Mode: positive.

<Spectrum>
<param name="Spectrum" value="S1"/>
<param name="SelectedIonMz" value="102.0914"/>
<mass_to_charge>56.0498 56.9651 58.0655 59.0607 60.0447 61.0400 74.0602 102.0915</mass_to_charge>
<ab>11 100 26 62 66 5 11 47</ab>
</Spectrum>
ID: The ion is C5H12NO+. Observed at 928 s.

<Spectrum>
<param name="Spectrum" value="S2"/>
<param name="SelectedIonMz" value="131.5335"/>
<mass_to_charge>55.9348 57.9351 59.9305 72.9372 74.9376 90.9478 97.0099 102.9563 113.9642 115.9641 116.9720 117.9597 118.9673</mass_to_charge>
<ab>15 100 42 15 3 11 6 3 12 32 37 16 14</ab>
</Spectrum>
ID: Reads as inorganic or metal-containing ion. Observed at 929 s.

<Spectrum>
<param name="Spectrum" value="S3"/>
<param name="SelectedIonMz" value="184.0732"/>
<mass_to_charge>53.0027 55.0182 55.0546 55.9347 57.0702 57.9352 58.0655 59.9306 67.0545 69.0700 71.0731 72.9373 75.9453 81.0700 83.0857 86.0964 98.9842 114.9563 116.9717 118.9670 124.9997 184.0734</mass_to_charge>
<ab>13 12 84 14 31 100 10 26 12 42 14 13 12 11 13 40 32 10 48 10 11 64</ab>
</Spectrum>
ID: The ion is C5H15NO4P+. This scan alone may not settle the call. Observed at 930 s.
Possible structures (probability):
- Phosphocholine, C[N+](C)(C)CCOP(=O)([O-])O as [M]+, p=0.09
- trimethyl(1-phosphonooxyethyl)azanium, CC(OP(=O)(O)O)[N+](C)(C)C as [M]+, p=0.04
- something else, p=0.87
Assigned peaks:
- 53.0027: C3HO+
- 55.0182: C3H3O+
- 55.0546: C4H7+
- 57.0702: C4H9+
- 58.0655: C3H8N+
- 67.0545: C5H7+
- 69.0700: C5H9+
- 86.0964: C5H12N+ (H3PO4 lost)
- 98.9842: H4O4P+ (C5H11N lost)
- 124.9997: C2H6O4P+ (C3H9N lost)
- 184.0734: C5H15NO4P+ (precursor)

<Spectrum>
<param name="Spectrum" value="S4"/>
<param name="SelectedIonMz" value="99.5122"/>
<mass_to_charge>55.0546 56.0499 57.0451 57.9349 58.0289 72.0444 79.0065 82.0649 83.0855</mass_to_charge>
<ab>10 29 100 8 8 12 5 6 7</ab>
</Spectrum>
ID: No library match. Formula: undetermined. Observed at 930 s.

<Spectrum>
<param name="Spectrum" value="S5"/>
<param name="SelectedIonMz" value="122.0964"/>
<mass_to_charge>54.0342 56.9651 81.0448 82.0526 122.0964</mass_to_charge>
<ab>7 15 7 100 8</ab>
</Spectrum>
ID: The ion is C8H12N+. Some main peaks are unassigned, so the spectrum may be mixed. Observed at 926 s.

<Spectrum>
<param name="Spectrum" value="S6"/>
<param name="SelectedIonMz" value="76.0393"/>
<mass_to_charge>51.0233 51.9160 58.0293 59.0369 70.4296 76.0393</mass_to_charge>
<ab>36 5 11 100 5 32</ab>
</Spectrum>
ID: Ion C2H6NO2+, likely [M+H]+ of C2H5NO2; structure open. Observed at 928 s.
Possible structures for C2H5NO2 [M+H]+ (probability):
- Nitroethane, CC[N+](=O)[O-], p=0.30
- Acetohydroxamic acid, CC(=O)NO, p=0.09
- Glycine, NCC(=O)O, p=0.05
- N-hydroxy-N-methylformamide, CN(O)C=O, p=0.05
- N-methoxymethanimine oxide, C=[N+]([O-])OC, p=0.03
- something else, p=0.48
Assigned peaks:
- 58.0293: C2H4NO+ (H2O lost)
- 76.0393: C2H6NO2+ (precursor)

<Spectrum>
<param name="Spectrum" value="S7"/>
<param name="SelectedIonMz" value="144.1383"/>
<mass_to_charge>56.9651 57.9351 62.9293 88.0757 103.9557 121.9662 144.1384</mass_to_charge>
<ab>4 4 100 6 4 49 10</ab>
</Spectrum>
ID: Ion formula probably C8H18NO+. The call may need more than this one scan. Some main peaks are unassigned, so the spectrum may be mixed. Observed at 927 s.

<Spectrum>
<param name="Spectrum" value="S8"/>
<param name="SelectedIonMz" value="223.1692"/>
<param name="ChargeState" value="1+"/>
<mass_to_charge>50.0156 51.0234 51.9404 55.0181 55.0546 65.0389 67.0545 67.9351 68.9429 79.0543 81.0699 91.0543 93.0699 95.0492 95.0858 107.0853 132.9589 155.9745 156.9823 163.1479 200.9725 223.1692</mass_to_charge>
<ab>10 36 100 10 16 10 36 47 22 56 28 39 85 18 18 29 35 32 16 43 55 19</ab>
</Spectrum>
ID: Ion C14H23O2+, likely [M+H]+ of C14H22O2; structure open. Observed at 927 s.
Assigned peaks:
- 51.0234: C4H3+
- 55.0181: C3H3O+
- 55.0546: C4H7+
- 65.0389: C5H5+
- 67.0545: C5H7+
- 79.0543: C6H7+
- 81.0699: C6H9+
- 91.0543: C7H7+
- 93.0699: C7H9+
- 95.0492: C6H7O+
- 95.0858: C7H11+
- 107.0853: C8H11+
- 163.1479: C12H19+ (C2H4O2 lost)
- 223.1692: C14H23O2+ (precursor)

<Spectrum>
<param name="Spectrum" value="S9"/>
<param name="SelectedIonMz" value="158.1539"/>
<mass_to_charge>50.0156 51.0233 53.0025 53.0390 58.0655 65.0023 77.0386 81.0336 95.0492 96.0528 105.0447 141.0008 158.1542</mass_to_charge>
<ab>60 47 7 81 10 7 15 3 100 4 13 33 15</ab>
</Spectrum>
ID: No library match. Formula: undetermined. By mass alone: 58.0655 C3H8N+. Observed at 925 s.

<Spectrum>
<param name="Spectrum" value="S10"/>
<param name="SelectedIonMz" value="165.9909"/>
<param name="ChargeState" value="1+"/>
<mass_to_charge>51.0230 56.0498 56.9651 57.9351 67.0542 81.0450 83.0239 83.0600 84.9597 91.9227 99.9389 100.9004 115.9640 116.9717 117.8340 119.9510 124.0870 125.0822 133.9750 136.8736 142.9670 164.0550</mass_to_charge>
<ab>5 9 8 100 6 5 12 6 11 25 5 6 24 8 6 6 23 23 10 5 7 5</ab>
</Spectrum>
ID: Reads as inorganic or metal-containing ion. Observed at 925 s.

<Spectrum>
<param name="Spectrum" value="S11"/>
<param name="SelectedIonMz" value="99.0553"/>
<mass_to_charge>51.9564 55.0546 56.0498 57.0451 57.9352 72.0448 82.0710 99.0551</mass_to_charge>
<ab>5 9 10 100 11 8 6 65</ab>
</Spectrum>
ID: Ion C4H7N2O+, likely [M+H]+ of C4H6N2O; structure open. Observed at 927 s.
Possible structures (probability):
- N-cyano-N-methylacetamide, CC(=O)N(C)C#N as [M+H]+, p=0.06
- CC(=O)NNC(C)=O as [M+H-H2O]+, p=0.06
- something else, p=0.88
Assigned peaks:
- 56.0498: C3H6N+ (HNCO lost)
- 57.0451: C2H5N2+ (C2H2O lost)
- 72.0448: C3H6NO+ (HCN lost)
- 99.0551: C4H7N2O+ (precursor)

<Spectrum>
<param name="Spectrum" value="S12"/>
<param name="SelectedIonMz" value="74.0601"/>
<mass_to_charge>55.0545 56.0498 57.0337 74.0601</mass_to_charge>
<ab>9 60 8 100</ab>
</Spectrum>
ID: Ion C3H8NO+, likely [M+H]+ of C3H7NO; structure open. Observed at 930 s.
Possible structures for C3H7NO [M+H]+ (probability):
- Aminoacetone, CC(=O)CN, p=0.24
- Acetone oxime, CC(C)=NO, p=0.06
- N-Methylacetamide, CNC(C)=O, p=0.03
- 3-Aminopropanal, NCCC=O, p=0.03
- something else, p=0.64
Assigned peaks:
- 56.0498: C3H6N+ (H2O lost)
- 57.0337: C3H5O+ (NH3 lost)
- 74.0601: C3H8NO+ (precursor)

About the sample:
Source: Homo sapiens
Acquired on: Q Exactive
Sample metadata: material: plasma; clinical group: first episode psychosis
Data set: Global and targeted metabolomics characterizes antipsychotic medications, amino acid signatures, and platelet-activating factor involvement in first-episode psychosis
